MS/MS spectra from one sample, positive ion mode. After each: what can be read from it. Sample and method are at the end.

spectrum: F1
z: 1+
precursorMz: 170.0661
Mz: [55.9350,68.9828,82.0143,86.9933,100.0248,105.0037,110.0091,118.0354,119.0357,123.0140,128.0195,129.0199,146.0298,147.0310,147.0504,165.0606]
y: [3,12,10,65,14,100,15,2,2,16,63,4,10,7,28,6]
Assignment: Likely magnesium adduct ion: MgC6H12NO3+. Estimated probability 0.86. Elutes at 266 s.

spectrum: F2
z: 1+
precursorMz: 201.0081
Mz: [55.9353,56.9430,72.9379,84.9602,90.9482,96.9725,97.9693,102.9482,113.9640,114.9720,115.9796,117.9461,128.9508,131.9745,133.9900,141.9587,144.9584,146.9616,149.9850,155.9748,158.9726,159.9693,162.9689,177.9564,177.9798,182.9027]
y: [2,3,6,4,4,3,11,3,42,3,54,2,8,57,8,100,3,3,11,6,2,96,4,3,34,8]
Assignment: Likely inorganic or metal-containing ion. Estimated probability 0.80. Elutes at 266 s.

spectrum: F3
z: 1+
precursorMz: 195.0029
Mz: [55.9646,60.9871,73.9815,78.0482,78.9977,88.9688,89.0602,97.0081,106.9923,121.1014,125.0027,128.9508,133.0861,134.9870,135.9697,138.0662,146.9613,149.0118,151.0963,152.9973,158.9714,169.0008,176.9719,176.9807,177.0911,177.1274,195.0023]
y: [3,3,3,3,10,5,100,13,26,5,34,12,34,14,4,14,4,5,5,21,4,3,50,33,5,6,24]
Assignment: No confident match or formula. Elutes at 266 s.

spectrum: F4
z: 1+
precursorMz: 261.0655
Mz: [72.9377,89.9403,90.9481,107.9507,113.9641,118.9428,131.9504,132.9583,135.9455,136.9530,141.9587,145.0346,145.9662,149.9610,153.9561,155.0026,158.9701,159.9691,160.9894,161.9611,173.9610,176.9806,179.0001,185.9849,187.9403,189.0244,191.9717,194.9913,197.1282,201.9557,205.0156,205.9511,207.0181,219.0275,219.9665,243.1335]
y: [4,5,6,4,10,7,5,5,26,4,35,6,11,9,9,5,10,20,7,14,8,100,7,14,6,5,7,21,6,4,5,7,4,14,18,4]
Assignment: Likely iron adduct ion: FeC10H18N2ONa+. Estimated probability 0.95. Elutes at 266 s.

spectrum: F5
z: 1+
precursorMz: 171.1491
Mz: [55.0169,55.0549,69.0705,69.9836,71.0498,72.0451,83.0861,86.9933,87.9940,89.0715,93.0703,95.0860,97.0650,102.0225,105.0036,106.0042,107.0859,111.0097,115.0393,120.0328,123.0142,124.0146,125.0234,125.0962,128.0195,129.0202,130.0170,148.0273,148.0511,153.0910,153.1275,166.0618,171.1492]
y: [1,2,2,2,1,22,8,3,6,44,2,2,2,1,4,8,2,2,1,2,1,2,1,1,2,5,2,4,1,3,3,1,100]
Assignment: C9H19N2O+; most likely C9H18N2O as [M+H]+. No structure assigned. Estimated probability 0.87. Elutes at 267 s.
Structure candidates for C9H18N2O [M+H]+, most likely first: 3-Cyclohexyl-1,1-dimethylurea, CN(C)C(=O)NC1CCCCC1, p=0.35; not listed, p=0.65
Peak assignments: m/z 171.1492 C9H19N2O+ (precursor); m/z 107.0859 C8H11+ loss of CH8N2O; m/z 95.0860 C7H11+ loss of C2H8N2O; m/z 89.0715 C3H9N2O+ loss of C6H10; m/z 83.0861 C6H11+ loss of C3H8N2O; m/z 72.0451 C3H6NO+ loss of C6H13N; m/z 69.0705 C5H9+ loss of C4H10N2O; m/z 55.0549 C4H7+ loss of C5H12N2O

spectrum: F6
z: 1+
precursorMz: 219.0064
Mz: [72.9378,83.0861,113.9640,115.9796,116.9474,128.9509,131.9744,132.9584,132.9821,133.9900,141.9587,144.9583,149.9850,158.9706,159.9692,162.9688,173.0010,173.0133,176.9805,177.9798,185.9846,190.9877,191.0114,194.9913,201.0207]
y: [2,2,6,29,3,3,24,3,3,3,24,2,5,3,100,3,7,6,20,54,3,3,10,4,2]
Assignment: Likely inorganic or metal-containing ion. Estimated probability 0.80. Elutes at 267 s.

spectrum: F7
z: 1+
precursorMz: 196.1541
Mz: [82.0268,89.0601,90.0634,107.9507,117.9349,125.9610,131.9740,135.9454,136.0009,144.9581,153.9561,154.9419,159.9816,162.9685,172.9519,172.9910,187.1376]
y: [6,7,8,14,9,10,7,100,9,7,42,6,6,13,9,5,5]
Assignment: Likely inorganic or metal-containing ion. Estimated probability 0.80. Elutes at 267 s.

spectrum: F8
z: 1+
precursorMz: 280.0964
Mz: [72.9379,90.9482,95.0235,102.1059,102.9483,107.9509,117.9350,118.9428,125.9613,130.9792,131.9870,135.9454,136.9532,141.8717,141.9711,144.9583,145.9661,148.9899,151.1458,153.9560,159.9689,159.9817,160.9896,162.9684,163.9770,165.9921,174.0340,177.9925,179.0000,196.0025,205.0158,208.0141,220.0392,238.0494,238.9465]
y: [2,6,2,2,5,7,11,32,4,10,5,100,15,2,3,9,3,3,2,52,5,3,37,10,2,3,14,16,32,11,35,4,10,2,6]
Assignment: Likely iron adduct ion: FeC10H24O5+. Estimated probability 0.96. Elutes at 267 s.

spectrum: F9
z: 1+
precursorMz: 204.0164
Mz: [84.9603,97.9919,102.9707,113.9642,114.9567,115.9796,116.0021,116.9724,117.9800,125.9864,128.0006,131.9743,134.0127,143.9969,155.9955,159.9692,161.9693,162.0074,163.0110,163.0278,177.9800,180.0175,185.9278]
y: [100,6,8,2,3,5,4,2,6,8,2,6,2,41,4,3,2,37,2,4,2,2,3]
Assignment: Likely inorganic or metal-containing ion. Estimated probability 0.80. Elutes at 268 s.

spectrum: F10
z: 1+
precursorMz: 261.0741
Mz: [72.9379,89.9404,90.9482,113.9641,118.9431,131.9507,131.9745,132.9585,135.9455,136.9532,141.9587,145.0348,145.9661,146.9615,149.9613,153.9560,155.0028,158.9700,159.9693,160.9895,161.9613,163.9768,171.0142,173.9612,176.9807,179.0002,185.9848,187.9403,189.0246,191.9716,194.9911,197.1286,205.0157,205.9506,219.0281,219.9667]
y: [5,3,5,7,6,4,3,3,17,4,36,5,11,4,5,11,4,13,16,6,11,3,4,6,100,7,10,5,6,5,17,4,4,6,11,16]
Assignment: Likely iron adduct ion: FeC6H20N3O3Na+. Estimated probability 0.95. Elutes at 268 s.

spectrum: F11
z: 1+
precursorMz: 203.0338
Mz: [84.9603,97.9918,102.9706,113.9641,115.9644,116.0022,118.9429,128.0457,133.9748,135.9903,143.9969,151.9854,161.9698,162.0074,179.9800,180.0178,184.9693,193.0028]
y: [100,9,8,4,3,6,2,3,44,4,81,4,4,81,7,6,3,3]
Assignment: Likely calcium adduct ion: CaC5H11N2O4+. Estimated probability 0.66. Elutes at 269 s.

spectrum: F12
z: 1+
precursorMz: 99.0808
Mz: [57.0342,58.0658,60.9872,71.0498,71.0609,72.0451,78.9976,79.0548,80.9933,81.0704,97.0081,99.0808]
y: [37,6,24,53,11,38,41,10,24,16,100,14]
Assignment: The ion is C6H11O+. Another ion of the same compound would help confirm this. Elutes at 269 s.

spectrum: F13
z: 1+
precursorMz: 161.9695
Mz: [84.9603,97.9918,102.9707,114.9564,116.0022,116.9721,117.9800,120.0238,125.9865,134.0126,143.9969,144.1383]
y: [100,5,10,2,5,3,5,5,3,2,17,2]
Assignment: Likely inorganic or metal-containing ion. Estimated probability 0.80. Elutes at 270 s.

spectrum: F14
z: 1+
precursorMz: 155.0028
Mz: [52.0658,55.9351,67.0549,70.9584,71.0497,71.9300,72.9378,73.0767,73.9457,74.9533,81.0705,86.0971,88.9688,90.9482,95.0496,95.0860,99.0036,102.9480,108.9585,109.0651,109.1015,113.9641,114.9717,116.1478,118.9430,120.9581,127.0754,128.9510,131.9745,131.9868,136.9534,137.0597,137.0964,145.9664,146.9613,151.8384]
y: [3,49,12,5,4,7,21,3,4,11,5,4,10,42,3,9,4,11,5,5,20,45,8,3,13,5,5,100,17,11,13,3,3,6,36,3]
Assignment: Likely inorganic or metal-containing ion. Estimated probability 0.80. Elutes at 270 s.

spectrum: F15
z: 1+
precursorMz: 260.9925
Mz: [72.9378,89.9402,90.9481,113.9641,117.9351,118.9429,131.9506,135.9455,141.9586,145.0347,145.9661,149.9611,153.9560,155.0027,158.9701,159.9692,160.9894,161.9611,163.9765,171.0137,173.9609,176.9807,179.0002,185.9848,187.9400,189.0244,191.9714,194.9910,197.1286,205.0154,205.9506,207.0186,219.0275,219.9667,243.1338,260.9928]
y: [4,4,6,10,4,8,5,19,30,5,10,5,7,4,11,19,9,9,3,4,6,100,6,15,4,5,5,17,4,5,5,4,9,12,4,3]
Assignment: Likely inorganic or metal-containing ion. Estimated probability 0.80. Elutes at 270 s.

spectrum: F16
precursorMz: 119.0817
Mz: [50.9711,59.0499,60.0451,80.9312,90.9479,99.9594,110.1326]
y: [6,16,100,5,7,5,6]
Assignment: Ion formula probably C4H11N2O2+. Estimated probability 0.74. Elutes at 270 s.
Peak assignments: m/z 60.0451 C2H6NO+ loss of C2H5NO; m/z 59.0499 C3H7O+ loss of CH4N2O

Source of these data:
Species: Spodoptera frugiperda fed on Gossypium (cotton)
Instrument: Q Exactive
Preparation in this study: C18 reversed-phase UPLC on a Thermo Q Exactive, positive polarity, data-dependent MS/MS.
Material: larval midgut content
Method: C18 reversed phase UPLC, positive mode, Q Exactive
Data set: Massive Cotton pos gutcontent faeces
MassIVE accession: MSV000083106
